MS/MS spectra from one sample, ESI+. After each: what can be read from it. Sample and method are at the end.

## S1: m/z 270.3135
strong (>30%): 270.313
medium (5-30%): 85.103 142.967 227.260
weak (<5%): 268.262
Best ion formula, uncertain: C18H40N+. RT 10.1 min.

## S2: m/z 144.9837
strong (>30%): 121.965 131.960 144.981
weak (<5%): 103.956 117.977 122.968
The ion is C5H2N2NaS+. This scan alone may not settle the call. Some main peaks are unassigned, so the spectrum may be mixed. RT 10.1 min.

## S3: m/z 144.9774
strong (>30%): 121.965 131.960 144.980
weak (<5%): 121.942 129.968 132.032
Likely inorganic or metal-containing ion. This scan alone may not settle the call. (p = 0.77). RT 10.1 min.

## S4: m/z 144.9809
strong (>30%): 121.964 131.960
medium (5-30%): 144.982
Likely inorganic or metal-containing ion. (p = 0.80). RT 10.0 min.

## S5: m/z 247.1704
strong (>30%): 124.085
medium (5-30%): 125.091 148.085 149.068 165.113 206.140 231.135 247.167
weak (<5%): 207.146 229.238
Best ion formula, uncertain: C16H23O2+. This scan alone may not settle the call. Some main peaks are unassigned, so the spectrum may be mixed. RT 9.9 min.

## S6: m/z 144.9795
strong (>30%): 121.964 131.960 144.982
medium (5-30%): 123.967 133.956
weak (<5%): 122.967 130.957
The ion is C2H7ClO3P+. This scan alone may not settle the call. Some main peaks are unassigned, so the spectrum may be mixed. RT 10.0 min.

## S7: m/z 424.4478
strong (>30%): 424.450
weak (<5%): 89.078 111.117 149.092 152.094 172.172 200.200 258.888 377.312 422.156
Best ion formula, uncertain: C28H58NO+. This scan alone may not settle the call. RT 10.0 min.

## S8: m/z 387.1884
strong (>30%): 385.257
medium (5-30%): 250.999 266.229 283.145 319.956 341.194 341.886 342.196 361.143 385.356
Best ion formula, uncertain: C21H27N2O5+. This scan alone may not settle the call. RT 10.1 min.

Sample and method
Species: Homo sapiens
Mass spectrometer: maXis
Study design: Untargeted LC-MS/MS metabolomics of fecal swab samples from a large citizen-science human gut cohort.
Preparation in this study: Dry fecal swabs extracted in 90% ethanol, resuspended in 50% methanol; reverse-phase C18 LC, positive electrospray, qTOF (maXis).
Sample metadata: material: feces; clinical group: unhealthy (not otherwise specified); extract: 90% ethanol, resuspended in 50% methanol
Title: AmericanGut3K dataset
